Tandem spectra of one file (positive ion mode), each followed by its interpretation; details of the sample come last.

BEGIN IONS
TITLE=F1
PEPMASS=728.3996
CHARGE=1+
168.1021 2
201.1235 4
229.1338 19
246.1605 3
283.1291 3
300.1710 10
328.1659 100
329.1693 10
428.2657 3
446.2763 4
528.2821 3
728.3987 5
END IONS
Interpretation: Unassigned. Retention 238 s.

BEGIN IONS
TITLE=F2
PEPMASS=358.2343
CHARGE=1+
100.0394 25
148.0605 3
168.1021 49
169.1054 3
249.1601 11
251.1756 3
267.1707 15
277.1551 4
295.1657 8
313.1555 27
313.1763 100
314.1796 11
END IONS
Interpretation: Precursor loses C2H7N to 313.1763, C3H9NO2 to 267.1707. By mass alone: 168.1021 C9H14NO2+, 100.0394 C4H6NO2+. Retention 241 s.

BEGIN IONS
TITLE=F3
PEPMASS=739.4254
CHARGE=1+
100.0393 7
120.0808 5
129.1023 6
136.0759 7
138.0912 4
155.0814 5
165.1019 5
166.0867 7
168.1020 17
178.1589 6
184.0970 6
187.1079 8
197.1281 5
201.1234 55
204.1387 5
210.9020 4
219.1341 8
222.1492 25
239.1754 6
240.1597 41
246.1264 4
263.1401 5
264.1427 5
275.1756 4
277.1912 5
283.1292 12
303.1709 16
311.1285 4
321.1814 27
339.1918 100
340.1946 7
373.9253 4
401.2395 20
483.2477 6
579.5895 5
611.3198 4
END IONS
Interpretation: By mass alone: 168.1020 C9H14NO2+, 166.0867 C9H12NO2+, 155.0814 C7H11N2O2+, 136.0759 C8H10NO+, 129.1023 C6H13N2O+, 100.0393 C4H6NO2+. Retention 241 s.

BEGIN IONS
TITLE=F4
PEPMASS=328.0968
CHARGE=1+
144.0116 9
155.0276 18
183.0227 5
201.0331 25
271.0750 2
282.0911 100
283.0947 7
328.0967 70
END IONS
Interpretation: Precursor loses CH2O2 to 282.0911. Ranked ion formulas (unconfirmed): C21H14NO3+ 0.55; C13H18N3O5S+ 0.44. If right, neutral C21H13NO3, [M+H]+. Retention 245 s.

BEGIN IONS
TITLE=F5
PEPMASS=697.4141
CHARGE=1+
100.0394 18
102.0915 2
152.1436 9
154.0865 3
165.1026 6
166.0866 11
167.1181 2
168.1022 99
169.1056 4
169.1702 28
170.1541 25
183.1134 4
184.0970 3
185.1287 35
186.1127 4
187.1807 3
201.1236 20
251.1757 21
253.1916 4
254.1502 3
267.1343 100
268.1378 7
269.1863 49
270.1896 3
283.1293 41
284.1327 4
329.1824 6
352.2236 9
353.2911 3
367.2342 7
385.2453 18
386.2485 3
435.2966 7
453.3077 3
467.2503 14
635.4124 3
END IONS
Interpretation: By mass alone: 170.1541 C10H20NO+, 169.1702 C10H21N2+, 168.1022 C9H14NO2+, 166.0866 C9H12NO2+, 165.1026 C9H13N2O+, 152.1436 C10H18N+, 100.0394 C4H6NO2+. Ranked ion formulas (unconfirmed): C33H57N6O10+ 0.16. Retention 246 s.

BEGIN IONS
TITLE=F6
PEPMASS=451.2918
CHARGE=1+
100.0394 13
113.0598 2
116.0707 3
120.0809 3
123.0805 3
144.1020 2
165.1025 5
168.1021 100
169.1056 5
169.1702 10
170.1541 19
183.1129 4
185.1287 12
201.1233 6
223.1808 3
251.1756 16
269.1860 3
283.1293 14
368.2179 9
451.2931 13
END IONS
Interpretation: Best ion formula, uncertain: C23H39N4O5+. Retention 247 s.
Peak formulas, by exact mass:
- 100.0394 = C4H6NO2+
- 165.1025 = C9H13N2O+
- 168.1021 = C9H14NO2+
- 169.1702 = C10H21N2+
- 170.1541 = C10H20NO+
- 185.1287 = C9H17N2O2+
- 251.1756 = C14H23N2O2+
- 283.1293 = C13H19N2O5+
- 368.2179 = C18H30N3O5+
- 451.2931 = C23H39N4O5+ (precursor)

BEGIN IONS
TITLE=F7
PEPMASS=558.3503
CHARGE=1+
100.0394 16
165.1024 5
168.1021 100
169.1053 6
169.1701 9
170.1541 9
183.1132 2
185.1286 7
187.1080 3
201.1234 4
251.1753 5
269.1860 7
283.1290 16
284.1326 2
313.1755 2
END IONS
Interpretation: Best ion formula, uncertain: C26H48N5O8+. This ion alone may not settle the call. Retention 247 s.
Peak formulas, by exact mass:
- 100.0394 = C4H6NO2+
- 165.1024 = C9H13N2O+
- 168.1021 = C9H14NO2+
- 169.1701 = C10H21N2+
- 170.1541 = C10H20NO+
- 185.1286 = C9H17N2O2+
- 251.1753 = C14H23N2O2+
- 269.1860 = C14H25N2O3+
- 283.1290 = C13H19N2O5+

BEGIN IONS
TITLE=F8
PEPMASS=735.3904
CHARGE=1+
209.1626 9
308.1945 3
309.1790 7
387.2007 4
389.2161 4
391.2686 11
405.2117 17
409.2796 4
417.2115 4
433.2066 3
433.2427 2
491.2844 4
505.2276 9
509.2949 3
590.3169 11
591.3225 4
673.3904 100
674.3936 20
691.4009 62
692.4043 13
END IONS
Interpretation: Precursor loses CO2 to 691.4009. Retention 254 s.

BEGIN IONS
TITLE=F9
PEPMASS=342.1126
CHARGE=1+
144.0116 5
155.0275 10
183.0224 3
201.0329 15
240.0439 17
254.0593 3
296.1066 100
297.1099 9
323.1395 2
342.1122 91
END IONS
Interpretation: Precursor loses CH2O2 to 296.1066. Ranked ion formulas (unconfirmed): C14H20N3O5S+ 0.38. Retention 265 s.

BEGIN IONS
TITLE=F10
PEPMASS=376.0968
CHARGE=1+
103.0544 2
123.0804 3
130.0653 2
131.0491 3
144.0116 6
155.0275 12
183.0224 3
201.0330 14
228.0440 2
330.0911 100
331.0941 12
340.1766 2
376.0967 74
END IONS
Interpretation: Precursor loses CH2O2 to 330.0911. Ranked ion formulas (unconfirmed): C17H18N3O5S+ 0.78. If right, neutral C17H17N3O5S, [M+H]+. Assuming C17H18N3O5S+: assigned ions: 330.0911 C16H16N3O3S+, 155.0275 C6H7N2OS+, 144.0116 C5H6NO2S+. Retention 268 s.

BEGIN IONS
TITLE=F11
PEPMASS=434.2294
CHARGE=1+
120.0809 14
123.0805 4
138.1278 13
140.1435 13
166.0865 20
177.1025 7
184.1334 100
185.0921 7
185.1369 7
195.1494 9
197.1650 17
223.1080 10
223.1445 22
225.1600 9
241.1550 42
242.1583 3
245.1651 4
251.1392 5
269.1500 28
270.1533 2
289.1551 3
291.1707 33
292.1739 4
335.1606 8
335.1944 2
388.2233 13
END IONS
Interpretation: Ion C22H32N3O6+, likely [M+H]+ of C22H31N3O6; structure open. Retention 273 s.
Peak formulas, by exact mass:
- 120.0809 = C8H10N+
- 138.1278 = C9H16N+
- 140.1435 = C9H18N+
- 166.0865 = C9H12NO2+
- 177.1025 = C10H13N2O+
- 184.1334 = C10H18NO2+
- 185.0921 = C8H13N2O3+
- 195.1494 = C11H19N2O+
- 197.1650 = C11H21N2O+
- 223.1080 = C11H15N2O3+
- 223.1445 = C12H19N2O2+
- 225.1600 = C12H21N2O2+
- 241.1550 = C12H21N2O3+
- 251.1392 = C13H19N2O3+
- 269.1500 = C13H21N2O4+
- 291.1707 = C16H23N2O3+
- 335.1606 = C17H23N2O5+
- 388.2233 = C21H30N3O4+

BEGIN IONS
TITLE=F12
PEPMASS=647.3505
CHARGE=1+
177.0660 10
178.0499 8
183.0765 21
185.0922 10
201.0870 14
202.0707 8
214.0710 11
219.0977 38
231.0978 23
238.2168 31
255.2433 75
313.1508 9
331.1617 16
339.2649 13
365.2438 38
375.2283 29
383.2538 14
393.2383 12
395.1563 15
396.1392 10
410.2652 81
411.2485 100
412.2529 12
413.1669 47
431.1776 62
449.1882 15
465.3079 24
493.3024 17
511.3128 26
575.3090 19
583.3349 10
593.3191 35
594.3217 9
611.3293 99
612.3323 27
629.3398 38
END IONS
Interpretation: Precursor loses H2O to 629.3398, 2 H2O to 611.3293, 3 H2O to 593.3191, CH2O2 + H2O to 583.3349. Ranked ion formulas (unconfirmed): C29H51N4O12+ 0.36. Retention 287 s.

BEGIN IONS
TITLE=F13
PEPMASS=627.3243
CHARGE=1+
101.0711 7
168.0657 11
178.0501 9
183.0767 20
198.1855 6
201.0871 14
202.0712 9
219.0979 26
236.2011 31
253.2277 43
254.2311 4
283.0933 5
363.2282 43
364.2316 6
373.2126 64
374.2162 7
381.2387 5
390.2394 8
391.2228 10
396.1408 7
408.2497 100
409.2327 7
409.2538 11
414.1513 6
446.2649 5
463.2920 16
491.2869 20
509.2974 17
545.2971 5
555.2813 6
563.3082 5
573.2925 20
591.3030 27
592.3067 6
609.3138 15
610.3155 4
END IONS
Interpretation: Precursor loses H2O to 609.3138, 2 H2O to 591.3030, 3 H2O to 573.2925. By mass alone: 168.0657 C8H10NO3+, 101.0711 C4H9N2O+. Ranked ion formulas (unconfirmed): C29H47N4O11+ 0.31. Retention 290 s.

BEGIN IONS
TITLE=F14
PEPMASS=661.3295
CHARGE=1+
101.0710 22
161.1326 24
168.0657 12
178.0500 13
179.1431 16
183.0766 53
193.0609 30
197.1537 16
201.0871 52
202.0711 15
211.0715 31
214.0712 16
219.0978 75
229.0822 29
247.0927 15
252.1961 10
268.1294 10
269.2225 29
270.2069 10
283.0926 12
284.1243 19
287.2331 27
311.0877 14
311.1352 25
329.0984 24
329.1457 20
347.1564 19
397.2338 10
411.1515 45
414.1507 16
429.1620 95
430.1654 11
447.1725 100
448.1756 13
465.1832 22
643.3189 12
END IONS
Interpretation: Precursor loses H2O to 643.3189. Ranked ion formulas (unconfirmed): C29H49N4O13+ 0.73. If right, neutral C29H48N4O13, [M+H]+. Assuming C29H49N4O13+: fragments: 643.3189 C29H47N4O12+, 465.1832 C17H29N4O11+, 447.1725 C17H27N4O10+, 429.1620 C17H25N4O9+, 414.1507 C17H24N3O9+, 411.1515 C17H23N4O8+, 397.2338 C20H33N2O6+, 347.1564 C13H23N4O7+, 329.1457 C13H21N4O6+, 329.0984 C13H17N2O8+, 311.1352 C13H19N4O5+, 311.0877 C13H15N2O7+, 287.2331 C15H31N2O3+, 284.1243 C12H18N3O5+, 283.0926 C12H15N2O6+, 270.2069 C15H28NO3+, 269.2225 C15H29N2O2+, 268.1294 C12H18N3O4+, 252.1961 C15H26NO2+, 247.0927 C9H15N2O6+, 229.0822 C9H13N2O5+, 219.0978 C8H15N2O5+, 214.0712 C9H12NO5+, 211.0715 C9H11N2O4+, 202.0711 C8H12NO5+, 201.0871 C8H13N2O4+, 197.1537 C12H21O2+, 193.0609 C9H9N2O3+, 183.0766 C8H11N2O3+, 179.1431 C12H19O+, 178.0500 C9H8NO3+, 168.0657 C8H10NO3+, 161.1326 C12H17+, 101.0710 C4H9N2O+. Retention 309 s.

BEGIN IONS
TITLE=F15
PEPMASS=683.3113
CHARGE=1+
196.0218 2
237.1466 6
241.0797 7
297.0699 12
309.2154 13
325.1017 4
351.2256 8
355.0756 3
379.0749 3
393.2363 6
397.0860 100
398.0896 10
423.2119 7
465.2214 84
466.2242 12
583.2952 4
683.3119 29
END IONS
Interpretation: Ranked ion formulas (unconfirmed): C29H48N4NaO13+ 0.26. Retention 310 s.

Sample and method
Source: Streptomyces sp. CF124
Mass spectrometer: Q Exactive
Preparation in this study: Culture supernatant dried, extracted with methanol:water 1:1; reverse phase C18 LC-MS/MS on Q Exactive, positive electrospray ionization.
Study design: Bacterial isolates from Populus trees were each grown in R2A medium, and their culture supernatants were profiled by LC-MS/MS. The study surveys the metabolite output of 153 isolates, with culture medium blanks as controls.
Material: culture supernatant
Method: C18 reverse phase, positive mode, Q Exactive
Extract: methanol-water (1:1)
Strain: Streptomyces sp. CF124
Medium: R2A
Project: Populus trees 153 microbial isolates
MassIVE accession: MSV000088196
